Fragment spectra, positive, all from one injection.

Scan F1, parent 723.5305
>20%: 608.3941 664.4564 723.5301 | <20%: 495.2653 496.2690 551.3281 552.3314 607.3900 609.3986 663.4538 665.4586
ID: Best ion formula, uncertain: C40H77NaO7P+. This ion alone may not settle the call. It comes off at 8.2 min. Collision energy 21.

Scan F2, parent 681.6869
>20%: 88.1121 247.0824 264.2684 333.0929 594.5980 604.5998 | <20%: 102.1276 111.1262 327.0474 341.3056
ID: Formula: undetermined. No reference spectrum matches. It comes off at 8.8 min. Collision energy 21.

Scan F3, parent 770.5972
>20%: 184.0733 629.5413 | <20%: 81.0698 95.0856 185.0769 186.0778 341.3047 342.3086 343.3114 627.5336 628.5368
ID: A weak lead: PC O-36:4, C44H82NO7P, [M+H]+. What was isolated is the M+2 isotope of that ion. The spectrum may be mixed. It comes off at 7.6 min. Collision energy 21.

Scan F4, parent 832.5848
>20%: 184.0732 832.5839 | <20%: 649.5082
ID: Ion C48H83NO8P+, likely [M+H]+ of C48H82NO8P; structure open. Class: Glycerophospholipids. It comes off at 7.3 min. Collision energy 21.
Assigned peaks: 184.0732 C5H15NO4P+; 832.5839 C48H83NO8P+ precursor

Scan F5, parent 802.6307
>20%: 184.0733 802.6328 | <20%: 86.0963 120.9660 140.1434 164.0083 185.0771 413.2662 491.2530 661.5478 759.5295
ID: Ion C45H89NO8P+, likely [M+H]+ of C45H88NO8P; structure open. Class: Glycerophospholipids. The spectrum may be mixed. It comes off at 8.2 min. Collision energy 21.
Assigned peaks: 184.0733 C5H15NO4P+; 413.2662 C19H42O7P+; 802.6328 C45H89NO8P+ precursor

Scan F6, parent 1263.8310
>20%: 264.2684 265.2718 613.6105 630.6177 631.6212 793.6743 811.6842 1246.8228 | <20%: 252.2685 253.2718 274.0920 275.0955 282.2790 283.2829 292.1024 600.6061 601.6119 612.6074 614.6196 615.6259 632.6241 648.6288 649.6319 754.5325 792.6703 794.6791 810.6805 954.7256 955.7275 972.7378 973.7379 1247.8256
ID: Ion C65H119N2O21+, likely [M+H]+ of C65H118N2O21; structure open. It comes off at 7.1 min. Collision energy 21.

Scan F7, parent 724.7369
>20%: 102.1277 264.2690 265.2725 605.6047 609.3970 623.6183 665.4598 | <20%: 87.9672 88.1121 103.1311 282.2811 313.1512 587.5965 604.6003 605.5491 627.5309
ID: Formula: undetermined. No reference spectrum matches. It comes off at 8.8 min. Collision energy 21.

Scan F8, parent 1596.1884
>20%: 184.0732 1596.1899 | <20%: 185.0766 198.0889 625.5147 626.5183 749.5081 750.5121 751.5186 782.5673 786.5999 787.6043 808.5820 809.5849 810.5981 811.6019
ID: Best ion formula, uncertain: C90H169N2O16P2+. It comes off at 7.7 min. Collision energy 21.
Assigned peaks: 184.0732 C5H15NO4P+; 1596.1899 C90H169N2O16P2+ precursor

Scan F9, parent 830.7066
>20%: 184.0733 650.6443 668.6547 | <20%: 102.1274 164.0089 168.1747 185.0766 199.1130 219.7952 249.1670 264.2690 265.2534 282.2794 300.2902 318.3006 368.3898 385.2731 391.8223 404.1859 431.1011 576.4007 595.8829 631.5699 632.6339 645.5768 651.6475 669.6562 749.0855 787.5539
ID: Losses from the precursor: C6H10O5 to 668.6547, C6H12O6 to 650.6443. Formula: undetermined. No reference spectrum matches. It comes off at 8.4 min. Collision energy 21.

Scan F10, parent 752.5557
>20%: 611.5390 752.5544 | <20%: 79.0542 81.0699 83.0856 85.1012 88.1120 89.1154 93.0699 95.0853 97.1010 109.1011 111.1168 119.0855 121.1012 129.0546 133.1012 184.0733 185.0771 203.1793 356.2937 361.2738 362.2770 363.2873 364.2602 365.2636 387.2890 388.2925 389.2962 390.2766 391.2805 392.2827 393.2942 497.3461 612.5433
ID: Best ion formula, uncertain: C41H80NNaO7P+. The call may need more than this one scan. It comes off at 7.6 min. Collision energy 21.
Assigned peaks: 81.0699 C6H9+; 83.0856 C6H11+; 85.1012 C6H13+; 88.1120 C5H14N+; 95.0853 C7H11+; 97.1010 C7H13+; 111.1168 C8H15+; 203.1793 C15H23+; 361.2738 C23H37O3+; 363.2873 C21H40NaO3+; 387.2890 C25H39O3+; 611.5390 C39H72NaO3+; 752.5544 C41H80NNaO7P+ precursor

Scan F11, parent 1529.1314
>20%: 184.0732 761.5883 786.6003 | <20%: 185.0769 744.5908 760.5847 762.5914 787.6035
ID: Best ion formula, uncertain: C84H160N3O16P2+. It comes off at 7.6 min. Collision energy 21.
Assigned peaks: 184.0732 C5H15NO4P+

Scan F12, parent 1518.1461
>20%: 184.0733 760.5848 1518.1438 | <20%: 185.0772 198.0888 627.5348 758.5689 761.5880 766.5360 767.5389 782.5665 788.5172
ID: A weak lead: PC 33:0, C41H82NO8P, [2M+Na]+. This ion alone may not settle the call. It comes off at 7.5 min. Collision energy 21.

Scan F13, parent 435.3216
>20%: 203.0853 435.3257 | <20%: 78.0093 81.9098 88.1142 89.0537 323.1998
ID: Tentative formulas, best first: C25H43N2O4+ (32% of fragment height). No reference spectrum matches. It comes off at 7.0 min. Collision energy 21.

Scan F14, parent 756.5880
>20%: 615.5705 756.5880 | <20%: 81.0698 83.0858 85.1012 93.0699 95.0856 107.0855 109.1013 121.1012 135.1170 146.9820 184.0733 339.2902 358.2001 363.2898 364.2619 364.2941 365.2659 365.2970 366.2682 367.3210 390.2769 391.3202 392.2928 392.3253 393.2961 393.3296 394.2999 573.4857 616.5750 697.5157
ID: Best ion formula, uncertain: C43H83NO7P+. Class: Glycerophospholipids. It comes off at 8.1 min. Collision energy 21.
Assigned peaks: 81.0698 C6H9+; 85.1012 C6H13+; 121.1012 C9H13+; 184.0733 C5H15NO4P+; 339.2902 C21H39O3+; 363.2898 C23H39O3+; 364.2619 C18H39NO4P+; 367.3210 C23H43O3+; 390.2769 C20H41NO4P+; 391.3202 C25H43O3+; 392.2928 C20H43NO4P+; 615.5705 C41H75O3+; 756.5880 C43H83NO7P+ precursor

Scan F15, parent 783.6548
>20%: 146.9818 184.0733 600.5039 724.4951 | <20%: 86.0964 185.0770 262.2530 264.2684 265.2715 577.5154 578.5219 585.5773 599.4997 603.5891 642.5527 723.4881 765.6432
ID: Formula: undetermined. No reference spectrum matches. The spectrum may be mixed. It comes off at 7.8 min. Collision energy 21.

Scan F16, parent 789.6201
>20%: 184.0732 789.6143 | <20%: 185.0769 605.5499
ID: Likely the lipid PC 36:1 (C44H86NO8P, [M+H]+). What was isolated is the M+1 isotope of that ion. It comes off at 8.5 min. Collision energy 21.

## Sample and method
Sample origin: Homo sapiens; human cytomegalovirus
Mass spectrometer: Thermo Orbitrap Exploris 240
Treatment: HCMV infection with vehicle (water)
Method: positive mode, reversed phase C18
Material: cultured primary fibroblast cells
Time: 72 hours post infection
Strain: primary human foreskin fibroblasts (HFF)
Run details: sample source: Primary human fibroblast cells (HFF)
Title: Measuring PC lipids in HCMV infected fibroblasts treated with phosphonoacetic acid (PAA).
